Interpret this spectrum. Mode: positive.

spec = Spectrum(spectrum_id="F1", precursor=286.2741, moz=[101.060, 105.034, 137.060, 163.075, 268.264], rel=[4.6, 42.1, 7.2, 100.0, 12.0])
Ion C17H36NO2+, likely [M+H]+ of C17H35NO2; structure open. Some main peaks are unassigned, so the spectrum may be mixed. RT = 9.1 min

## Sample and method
Source given for the study: environmental samples
Acquired on: Q Exactive
Study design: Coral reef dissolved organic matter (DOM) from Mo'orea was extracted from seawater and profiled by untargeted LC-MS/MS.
Material: seawater DOM (PPL extract)
Setting: coral reef, Mo'orea
Method: Q Exactive LC-MS/MS, PPL extract
Data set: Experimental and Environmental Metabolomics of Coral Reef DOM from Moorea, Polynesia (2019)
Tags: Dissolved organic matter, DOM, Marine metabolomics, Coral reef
